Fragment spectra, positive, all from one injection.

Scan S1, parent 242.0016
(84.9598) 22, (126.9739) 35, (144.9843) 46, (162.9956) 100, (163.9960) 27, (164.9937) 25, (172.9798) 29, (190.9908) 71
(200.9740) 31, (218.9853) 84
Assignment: Likely inorganic or metal-containing ion. tR 0.2 min.

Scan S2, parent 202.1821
(70.0644) 11 = C4H8N+ (loss of C7H16O2), (81.0696) 10 = C6H9+ (loss of C5H15NO2), (84.0802) 30 = C5H10N+ (loss of C6H14O2), (102.0914) 100 = C5H12NO+ (loss of C6H12O), (129.1029) 12, (138.9648) 16, (156.9753) 19, (174.9828) 14
(179.9937) 11, (202.1838) 20 = C11H24NO2+ (precursor)
Assignment: C11H24NO2+; most likely C11H23NO2 as [M+H]+. No structure assigned. tR 0.3 min.
Chance of each structure for C11H23NO2 [M+H]+: 4-Hydroxy-1-(2-hydroxyethyl)-2,2,6,6-tetramethylpiperidine, CC1(C)CC(O)CC(C)(C)N1CCO 0.47; none of these 0.53

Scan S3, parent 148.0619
(84.0455) 100 = C4H6NO+ (loss of CH2O2 + H2O), (84.0813) 65, (85.0842) 9, (91.0568) 5, (103.0525) 6, (104.0587) 5, (105.0460) 6, (108.0441) 9
(109.0538) 5, (122.0616) 5
Assignment: Tentatively glutamic acid, NC(CCC(=O)O)C(=O)O (C5H9NO4, [M+H]+). Likely class: Carboxylic acids and derivatives. tR 0.4 min.
Chance of each structure for C5H9NO4 [M+H]+: glutamic acid, NC(CCC(=O)O)C(=O)O 0.64; 4-amino-4-(dioxiran-3-yl)butanoic acid, NC(CCC(=O)O)C1OO1 0.03; none of these 0.33

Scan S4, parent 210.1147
(84.0804) 13 = C5H10N+ (loss of C6H6O3), (109.0769) 12, (110.0610) 68 = C6H8NO+ (loss of C5H8O2), (116.0505) 15 = C8H6N+ (loss of C3H10O3), (120.0804) 12 = C8H10N+ (loss of C3H6O3), (126.0547) 17 = C6H8NO2+ (loss of C5H8O), (144.0460) 62 = C9H6NO+ (loss of C2H10O2), (148.0413) 23 = C8H6NO2+ (loss of C3H10O)
(162.0559) 100 = C9H8NO2+ (loss of C2H8O), (210.1140) 15 = C11H16NO3+ (precursor)
Assignment: C11H16NO3+; most likely C11H15NO3 as [M+H]+. No structure assigned. A better scan would help confirm this. tR 0.5 min.

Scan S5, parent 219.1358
(72.0809) 89 = C4H10N+ (loss of C5H9NO4), (74.0614) 13 = C3H8NO+ (loss of C6H11NO3), (84.0812) 19 = C5H10N+ (loss of C4H9NO4), (86.0967) 100 = C5H12N+ (loss of C4H7NO4), (124.0759) 18 = C7H10NO+ (loss of C2H9NO3), (132.1021) 24 = C6H14NO2+ (loss of C3H5NO2), (136.0769) 12 = C8H10NO+ (loss of CH9NO3), (148.0636) 16
(149.1066) 14, (158.0603) 12
Assignment: Ion formula probably C9H19N2O4+. Likely class: Carboxylic acids and derivatives. tR 0.5 min.

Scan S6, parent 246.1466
(84.0451) 30 = C4H6NO+ (loss of C6H14N2O3), (85.0408) 29 = C3H5N2O+ (loss of C7H15NO3), (86.0966) 44 = C5H12N+ (loss of C5H8N2O4), (98.0227) 22 = C4H4NO2+ (loss of C6H16N2O2), (100.0761) 52 = C5H10NO+ (loss of C5H10N2O3), (110.0243) 64 = C5H4NO2+ (loss of C5H16N2O2), (113.1080) 46 = C6H13N2+ (loss of C4H7NO4), (141.1029) 100 = C7H13N2O+ (loss of C3H7NO3)
(166.0884) 48 = C9H12NO2+ (loss of CH8N2O2), (246.1472) 38 = C10H20N3O4+ (precursor)
Assignment: Tentatively Asn-Leu, CC(C)CC(NC(=O)C(N)CC(N)=O)C(=O)O or a related isomer (C10H19N3O4, [M+H]+). Likely class: Carboxylic acids and derivatives. tR 0.5 min.
Chance of each structure for C10H19N3O4 [M+H]+: Asn-Leu, CC(C)CC(NC(=O)C(N)CC(N)=O)C(=O)O 0.54; none of these 0.46

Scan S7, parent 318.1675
(86.0964) 100 = C5H12N+, (102.0549) 14 = C4H8NO2+, (116.0714) 13 = C5H10NO2+, (120.0806) 15 = C8H10N+ (loss of C5H14N2O6), (129.1037) 14 = C6H13N2O+ (loss of C7H11NO5), (132.1029) 25 = C6H14NO2+ (loss of C7H10N2O4), (143.1194) 48 = C7H15N2O+ (loss of C6H9NO5), (155.1193) 16 = C8H15N2O+ (loss of C5H9NO5)
(157.1347) 15 = C8H17N2O+ (loss of C5H7NO5), (173.1306) 44 = C8H17N2O2+ (loss of C5H7NO4)
Assignment: C13H24N3O6+; most likely C13H23N3O6 as [M+H]+. No structure assigned. tR 0.5 min.

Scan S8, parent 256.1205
(84.0809) 24 = C5H10N+ (loss of C7H8O5), (111.0552) 15, (126.0557) 93 = C6H8NO2+ (loss of C6H10O3), (164.0707) 11 = C9H10NO2+ (loss of C3H8O3), (167.0854) 34, (192.1059) 45, (209.1301) 12, (210.1140) 100 = C11H16NO3+ (loss of CH2O2)
(211.1185) 18, (256.1193) 62 = C12H18NO5+ (precursor)
Assignment: Ion formula probably C12H18NO5+. tR 0.6 min.

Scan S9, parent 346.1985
(72.0808) 33 = C4H10N+, (84.0427) 20, (86.0965) 100 = C5H12N+, (116.0708) 25 = C5H10NO2+, (126.0557) 21 = C6H8NO2+, (129.1036) 24 = C6H13N2O+, (132.1029) 26 = C6H14NO2+, (173.1296) 25 = C8H17N2O2+ (loss of C7H11NO4)
(185.1658) 22 = C10H21N2O+ (loss of C5H7NO5), (201.1244) 30 = C9H17N2O3+ (loss of C6H11NO3)
Assignment: Ion formula probably C15H28N3O6+. A better scan would help confirm this. tR 0.6 min.
Chance of each structure for C15H27N3O6 [M+H]+: Leu-Asp-Val, CC(C)CC(N)C(=O)NC(CC(=O)O)C(=O)NC(C(=O)O)C(C)C 0.11; Asp-Ile-Val, CCC(C)C(NC(=O)C(N)CC(=O)O)C(=O)NC(C(=O)O)C(C)C 0.09; Asp-Leu-Val, CC(C)CC(NC(=O)C(N)CC(=O)O)C(=O)NC(C(=O)O)C(C)C 0.04; Leu-Val-Asp, CC(C)CC(N)C(=O)NC(C(=O)NC(CC(=O)O)C(=O)O)C(C)C 0.04; none of these 0.72

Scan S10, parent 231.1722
(70.0647) 37 = C4H8N+ (loss of C7H15NO3), (72.0807) 22 = C4H10N+ (loss of C7H13NO3), (74.0608) 20 = C3H8NO+ (loss of C8H15NO2), (84.0815) 16 = C5H10N+ (loss of C6H13NO3), (85.0765) 7 = C4H9N2+ (loss of C7H14O3), (86.0968) 100 = C5H12N+ (loss of C6H11NO3), (87.1004) 7, (116.0710) 22 = C5H10NO2+ (loss of C6H13NO)
(139.1242) 34 = C8H15N2+ (loss of C3H8O3), (185.1304) 16 = C9H17N2O2+ (loss of C2H6O)
Assignment: Tentatively H-Ile-Val-OH, CCC(C)C(N)C(=O)NC(C(=O)O)C(C)C or a related isomer (C11H22N2O3, [M+H]+). Likely class: Carboxylic acids and derivatives. tR 0.7 min.
Chance of each structure for C11H22N2O3 [M+H]+: H-Ile-Val-OH, CCC(C)C(N)C(=O)NC(C(=O)O)C(C)C 0.10; Leucylvaline, CC(C)CC(N)C(=O)NC(C(=O)O)C(C)C 0.09; none of these 0.81

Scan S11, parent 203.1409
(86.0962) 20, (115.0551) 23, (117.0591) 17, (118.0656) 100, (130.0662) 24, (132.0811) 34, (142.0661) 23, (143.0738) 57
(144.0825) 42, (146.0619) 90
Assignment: Tentatively Ala-Leu, CC(C)CC(NC(=O)C(C)N)C(=O)O or a related isomer (C9H18N2O3, [M+H]+). Much of the strong signal is not assigned to this ion. tR 0.7 min.

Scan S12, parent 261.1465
(84.0449) 100 = C4H6NO+ (loss of C7H15NO4), (86.0965) 73 = C5H12N+ (loss of C6H9NO5), (102.0562) 22 = C4H8NO2+ (loss of C7H13NO3), (122.0700) 18, (129.1039) 20 = C6H13N2O+ (loss of C5H8O4), (132.1034) 37 = C6H14NO2+ (loss of C5H7NO3), (160.0856) 15, (165.1020) 25 = C9H13N2O+ (loss of C2H8O4)
(197.1297) 19 = C10H17N2O2+ (loss of CH2O2 + H2O), (259.1661) 17
Assignment: C11H21N2O5+; most likely C11H20N2O5 as [M+H]+. No structure assigned. Likely class: Carboxylic acids and derivatives. tR 0.7 min.
Chance of each structure for C11H20N2O5 [M+H]+: Glu-Leu, CC(C)CC(NC(=O)C(N)CCC(=O)O)C(=O)O 0.07; gamma-Glu-Ile, CCC(C)C(NC(=O)CCC(N)C(=O)O)C(=O)O 0.06; none of these 0.87

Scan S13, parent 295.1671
(84.0814) 34 = C5H10N+, (101.0611) 28 = C5H9O2+ (loss of C10H14N2O2), (120.0816) 41 = C8H10N+ (loss of C7H13NO4), (129.1038) 32 = C6H13N2O+ (loss of C9H10O3), (136.0770) 29 = C8H10NO+ (loss of C7H13NO3), (149.1088) 64 = C9H13N2+ (loss of C6H10O4), (177.1037) 42 = C10H13N2O+ (loss of C5H10O3), (179.0805) 21
(195.1136) 73 = C10H15N2O2+ (loss of C5H8O2), (295.1668) 100 = C15H23N2O4+ (precursor)
Assignment: Ion formula probably C15H23N2O4+. tR 0.7 min.
Chance of each structure for C15H22N2O4 [M+H]+: NCCCCC(NC(Cc1ccccc1)C(=O)O)C(=O)O 0.10; none of these 0.90

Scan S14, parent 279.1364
(84.0812) 19 = C5H10N+ (loss of C9H9NO4), (91.0554) 18 = C7H7+ (loss of C7H12N2O4), (103.0538) 15 = C8H7+ (loss of C6H12N2O4), (119.0503) 21 = C8H7O+ (loss of C6H12N2O3), (120.0825) 35 = C8H10N+ (loss of C6H9NO4), (136.0769) 100 = C8H10NO+ (loss of C6H9NO3), (175.0865) 16 = C10H11N2O+ (loss of C4H8O3), (231.0793) 15 = C12H11N2O3+ (loss of C2H8O)
(261.1288) 16, (279.1357) 15 = C14H19N2O4+ (precursor)
Assignment: C14H19N2O4+; most likely C14H18N2O4 as [M+H]+. No structure assigned. Likely class: Carboxylic acids and derivatives. tR 0.7 min.

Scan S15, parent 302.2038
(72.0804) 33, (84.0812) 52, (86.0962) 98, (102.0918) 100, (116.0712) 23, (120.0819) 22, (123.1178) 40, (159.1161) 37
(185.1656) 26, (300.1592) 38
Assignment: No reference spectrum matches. No confident formula. Low-mass fragments fit 86.0962 C5H12N+, 84.0812 C5H10N+, 72.0804 C4H10N+. Commonly read as 86.0962 (leucine or isoleucine immonium), 84.0812 (lysine or pipecolate immonium), though other structures fit. tR 0.8 min.

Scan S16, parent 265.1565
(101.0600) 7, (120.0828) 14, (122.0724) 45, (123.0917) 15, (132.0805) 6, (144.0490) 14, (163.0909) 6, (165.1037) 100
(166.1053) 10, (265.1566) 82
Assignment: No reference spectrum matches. Candidate ion formulas, none certain: C14H21N2O3+ (85% of fragment height). tR 0.8 min.

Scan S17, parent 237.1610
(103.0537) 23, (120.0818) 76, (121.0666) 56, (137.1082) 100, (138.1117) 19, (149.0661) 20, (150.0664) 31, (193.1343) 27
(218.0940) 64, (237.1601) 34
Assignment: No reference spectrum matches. No confident formula. tR 0.8 min.

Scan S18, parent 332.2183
(72.0808) 28 = C4H10N+, (86.0970) 100 = C5H12N+, (105.0352) 23 = C7H5O+, (130.0872) 26 = C6H12NO2+, (132.1040) 22 = C6H14NO2+, (136.0759) 23 = C8H10NO+ (loss of C7H20N2O4), (149.0618) 53 = C9H9O2+ (loss of C6H21N3O3), (159.0926) 34 = C10H11N2+ (loss of C5H19NO5)
(185.1663) 23 = C10H21N2O+ (loss of C5H9NO4), (186.1241) 24 = C8H16N3O2+ (loss of C7H14O3)
Assignment: C15H30N3O5+; most likely C15H29N3O5 as [M+H]+. No structure assigned. A better scan would help confirm this. tR 0.8 min.
Chance of each structure for C15H29N3O5 [M+H]+: Val-Ile-Thr, CCC(C)C(NC(=O)C(N)C(C)C)C(=O)NC(C(=O)O)C(C)O 0.05; Val-Leu-Thr, CC(C)CC(NC(=O)C(N)C(C)C)C(=O)NC(C(=O)O)C(C)O 0.03; Leu-Ser-Ile, CCC(C)C(NC(=O)C(CO)NC(=O)C(N)CC(C)C)C(=O)O 0.03; Leu-Val-Thr, CC(C)CC(N)C(=O)NC(C(=O)NC(C(=O)O)C(C)O)C(C)C 0.03; none of these 0.86

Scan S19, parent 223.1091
(103.0545) 10 = C8H7+ (loss of C3H8N2O3), (107.0516) 6 = C7H7O+ (loss of C4H8N2O2), (120.0815) 100 = C8H10N+ (loss of C3H5NO3), (121.0855) 9, (122.0967) 5 = C8H12N+ (loss of C3H3NO3), (124.0766) 5 = C7H10NO+ (loss of C4H5NO2), (126.0556) 94 = C6H8NO2+ (loss of C5H7NO), (127.0389) 10 = C6H7O3+ (loss of C5H8N2)
(161.1082) 17 = C10H13N2+ (loss of CH2O3), (166.0889) 5 = C9H12NO2+ (loss of C2H3NO)
Assignment: C11H15N2O3+; most likely C11H14N2O3 as [M+H]+. No structure assigned. Likely class: Carboxylic acids and derivatives. tR 0.9 min.
Chance of each structure for C11H14N2O3 [M+H]+: Glycyl-phenylalanine, NCC(=O)NC(Cc1ccccc1)C(=O)O 0.42; none of these 0.58

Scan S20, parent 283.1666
(83.0606) 20 = C4H7N2+, (84.0812) 13 = C5H10N+ (loss of C9H13NO4), (110.0712) 20, (124.0864) 15, (136.0755) 26 = C8H10NO+ (loss of C6H13NO3), (142.0991) 16, (181.0981) 13 = C9H13N2O2+ (loss of C5H10O2), (183.1145) 54 = C9H15N2O2+ (loss of C5H8O2)
(281.1540) 14, (283.1660) 100 = C14H23N2O4+ (precursor)
Assignment: Ion formula probably C14H23N2O4+. A better scan would help confirm this. tR 0.9 min.

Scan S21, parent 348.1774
(86.0965) 37 = C5H12N+, (120.0807) 35 = C8H10N+, (126.0556) 31 = C6H8NO2+, (136.0774) 39 = C8H10NO+, (171.0761) 41 = C7H11N2O3+ (loss of C7H15NO4), (173.1288) 29 = C8H17N2O2+ (loss of C6H9NO5), (189.0880) 72 = C7H13N2O4+ (loss of C7H13NO3), (284.1295) 33
(285.1351) 100, (346.1666) 68
Assignment: C14H26N3O7+; most likely C14H25N3O7 as [M+H]+. No structure assigned. A better scan would help confirm this. tR 0.9 min.
Chance of each structure for C14H25N3O7 [M+H]+: Ser-Glu-Ile, CCC(C)C(NC(=O)C(CCC(=O)O)NC(=O)C(N)CO)C(=O)O 0.12; Ser-Glu-Leu, CC(C)CC(NC(=O)C(CCC(=O)O)NC(=O)C(N)CO)C(=O)O 0.05; none of these 0.83

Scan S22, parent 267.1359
(110.0715) 26, (120.0812) 54 = C8H10N+ (loss of C5H9NO4), (122.0719) 100, (125.0737) 21 = C6H9N2O+ (loss of C7H10O3), (137.0646) 23, (144.0480) 32, (165.1033) 69 = C9H13N2O+ (loss of C4H6O3), (167.0841) 31 = C8H11N2O2+ (loss of C5H8O2)
(265.1588) 63, (267.1345) 22 = C13H19N2O4+ (precursor)
Assignment: Ion formula probably C13H19N2O4+. tR 0.9 min.
Chance of each structure for C13H18N2O4 [M+H]+: H-Thr-Phe-OH, CC(O)C(N)C(=O)NC(Cc1ccccc1)C(=O)O 0.18; none of these 0.82

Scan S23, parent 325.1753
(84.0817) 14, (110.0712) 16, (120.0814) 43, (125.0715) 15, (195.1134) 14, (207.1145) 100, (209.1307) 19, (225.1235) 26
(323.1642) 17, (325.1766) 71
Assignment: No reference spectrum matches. Candidate ion formulas, none certain: C16H25N2O5+ (91% of fragment height). Top candidate: [M+H]+ of C16H24N2O5. Under C16H25N2O5+: fragment formulas: 225.1235 C11H17N2O3+, 209.1307 C11H17N2O2+, 207.1145 C11H15N2O2+, 195.1134 C10H15N2O2+, 125.0715 C6H9N2O+, 120.0814 C8H10N+, 84.0817 C5H10N+. tR 0.9 min.

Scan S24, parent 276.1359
(84.0809) 13 = C5H10N+ (loss of C9H8N2O3), (129.1030) 11 = C6H13N2O+ (loss of C8H5NO2), (130.0654) 14 = C9H8N+ (loss of C5H10N2O3), (131.0708) 16 = C6H11O3+ (loss of C8H7N3), (132.0812) 57 = C9H10N+ (loss of C5H8N2O3), (142.0684) 12, (144.0821) 63 = C10H10N+ (loss of C4H8N2O3), (159.0930) 100 = C10H11N2+ (loss of C4H7NO3)
(160.0763) 11 = C10H10NO+ (loss of C4H8N2O2), (185.1124) 12
Assignment: Tentatively tryptophylalanine, CC(NC(=O)C(N)Cc1c[nH]c2ccccc12)C(=O)O or a related isomer (C14H17N3O3, [M+H]+). Likely class: Carboxylic acids and derivatives. tR 1.1 min.
Chance of each structure for C14H17N3O3 [M+H]+: tryptophylalanine, CC(NC(=O)C(N)Cc1c[nH]c2ccccc12)C(=O)O 0.67; Alanyl-tryptophan, CC(N)C(=O)NC(Cc1c[nH]c2ccccc12)C(=O)O 0.06; none of these 0.27

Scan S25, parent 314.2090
(84.0807) 16 = C5H10N+, (101.0603) 16 = C5H9O2+, (110.0719) 100 = C5H8N3+, (116.0712) 17 = C5H10NO2+ (loss of C10H18N2O2), (136.0756) 11 = C8H10NO+ (loss of C7H18N2O3), (149.0616) 16 = C9H9O2+ (loss of C6H19N3O2), (156.0764) 21 = C6H10N3O2+ (loss of C9H18O2), (229.1561) 16 = C11H21N2O3+ (loss of C4H7NO)
(268.2038) 35 = C14H26N3O2+ (loss of CH2O2), (314.2087) 41 = C15H28N3O4+ (precursor)
Assignment: Ion formula probably C15H28N3O4+. tR 1.1 min.

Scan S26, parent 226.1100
(70.0650) 7 = C4H8N+ (loss of C7H8O4), (86.0965) 8 = C5H12N+ (loss of C6H4O4), (116.0722) 25 = C5H10NO2+ (loss of C6H6O2), (126.0561) 100 = C6H8NO2+ (loss of C5H8O2), (127.0396) 11 = C6H7O3+ (loss of C5H9NO), (136.0753) 5 = C8H10NO+ (loss of C3H6O3), (140.0834) 9, (161.1092) 12
(208.1027) 8, (226.1107) 24 = C11H16NO4+ (precursor)
Assignment: C11H16NO4+; most likely C11H15NO4 as [M+H]+. No structure assigned. A better scan would help confirm this. tR 1.1 min.

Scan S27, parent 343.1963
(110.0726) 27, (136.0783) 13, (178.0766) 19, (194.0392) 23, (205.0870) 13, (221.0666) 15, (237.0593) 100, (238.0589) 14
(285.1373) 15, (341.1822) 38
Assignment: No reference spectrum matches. No confident formula. tR 1.2 min.

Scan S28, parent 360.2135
(84.0807) 31 = C5H10N+, (86.0966) 100 = C5H12N+, (102.0544) 37 = C4H8NO2+, (129.1028) 36 = C6H13N2O+, (140.0708) 32 = C7H10NO2+, (150.0549) 21 = C8H8NO2+, (168.0664) 26 = C8H10NO3+ (loss of C8H20N2O3), (181.0986) 25 = C9H13N2O2+ (loss of C7H17NO4)
(199.1814) 26 = C11H23N2O+ (loss of C5H7NO5), (203.1041) 51 = C8H15N2O4+ (loss of C8H15NO2)
Assignment: Ion formula probably C16H30N3O6+. A better scan would help confirm this. tR 1.2 min.
Chance of each structure for C16H29N3O6 [M+H]+: Leu-Glu-Val, CC(C)CC(N)C(=O)NC(CCC(=O)O)C(=O)NC(C(=O)O)C(C)C 0.13; Ile-Glu-Val, CCC(C)C(N)C(=O)NC(CCC(=O)O)C(=O)NC(C(=O)O)C(C)C 0.06; Glu-Ile-Val, CCC(C)C(NC(=O)C(N)CCC(=O)O)C(=O)NC(C(=O)O)C(C)C 0.03; Leu-Asp-Ile, CCC(C)C(NC(=O)C(CC(=O)O)NC(=O)C(N)CC(C)C)C(=O)O 0.03; none of these 0.75

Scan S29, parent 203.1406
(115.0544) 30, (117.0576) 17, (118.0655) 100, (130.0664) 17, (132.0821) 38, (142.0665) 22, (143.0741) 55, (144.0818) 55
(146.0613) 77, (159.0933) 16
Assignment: Tentatively Ala-Leu, CC(C)CC(NC(=O)C(C)N)C(=O)O or a related isomer (C9H18N2O3, [M+H]+). Much of the strong signal is not assigned to this ion. tR 1.2 min.

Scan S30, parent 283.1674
(84.0805) 11 = C5H10N+ (loss of C9H13NO4), (107.0483) 11 = C7H7O+ (loss of C7H16N2O3), (110.0710) 19, (123.0429) 10, (134.0966) 11 = C9H12N+ (loss of C5H11NO4), (136.0766) 16 = C8H10NO+ (loss of C6H13NO3), (165.0573) 20 = C9H9O3+ (loss of C5H14N2O), (183.1132) 69 = C9H15N2O2+ (loss of C5H8O2)
(281.1515) 14, (283.1674) 100 = C14H23N2O4+ (precursor)
Assignment: Ion formula probably C14H23N2O4+. Another ion of the same compound would help confirm this. tR 1.2 min.

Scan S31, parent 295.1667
(91.0553) 13 = C7H7+, (119.0517) 23 = C8H7O+ (loss of C7H16N2O3), (120.0818) 54 = C8H10N+ (loss of C7H13NO4), (133.0757) 14 = C8H9N2+ (loss of C7H14O4), (136.0771) 100 = C8H10NO+ (loss of C7H13NO3), (137.0800) 14, (149.1075) 22 = C9H13N2+ (loss of C6H10O4), (195.1152) 37 = C10H15N2O2+ (loss of C5H8O2)
(260.1054) 18, (295.1678) 52 = C15H23N2O4+ (precursor)
Assignment: [M+H]+ of C15H22N2O4; probably H-Tyr-Leu-OH, CC(C)CC(NC(=O)C(N)Cc1ccc(O)cc1)C(=O)O or a near isomer. Likely class: Carboxylic acids and derivatives. tR 1.2 min.
Chance of each structure for C15H22N2O4 [M+H]+: H-Tyr-Leu-OH, CC(C)CC(NC(=O)C(N)Cc1ccc(O)cc1)C(=O)O 0.08; H-Tyr-Ile-OH, CCC(C)C(NC(=O)C(N)Cc1ccc(O)cc1)C(=O)O 0.07; none of these 0.85

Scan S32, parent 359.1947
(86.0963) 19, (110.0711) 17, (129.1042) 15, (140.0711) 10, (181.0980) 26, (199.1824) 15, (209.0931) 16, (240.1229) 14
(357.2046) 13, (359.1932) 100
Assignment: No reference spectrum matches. Candidate ion formulas, none certain: C15H27N4O6+ (86% of fragment height). Low-mass fragments fit 86.0963 C5H12N+. Commonly read as 86.0963 (leucine or isoleucine immonium), though other structures fit. tR 1.3 min.

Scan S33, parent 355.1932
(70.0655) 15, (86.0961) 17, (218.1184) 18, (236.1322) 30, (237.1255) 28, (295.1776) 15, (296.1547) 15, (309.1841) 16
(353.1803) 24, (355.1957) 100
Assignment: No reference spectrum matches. No confident formula. Low-mass fragments fit 86.0961 C5H12N+, 70.0655 C4H8N+. Commonly read as 86.0961 (leucine or isoleucine immonium), 70.0655 (proline immonium), though other structures fit. tR 1.3 min.

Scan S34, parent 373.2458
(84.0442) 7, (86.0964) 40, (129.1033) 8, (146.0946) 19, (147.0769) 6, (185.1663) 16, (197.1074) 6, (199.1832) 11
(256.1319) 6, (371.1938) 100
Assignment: Ion formula probably C17H33N4O5+. tR 1.3 min.

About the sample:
Sample origin: Homo sapiens
Acquired on: maXis
This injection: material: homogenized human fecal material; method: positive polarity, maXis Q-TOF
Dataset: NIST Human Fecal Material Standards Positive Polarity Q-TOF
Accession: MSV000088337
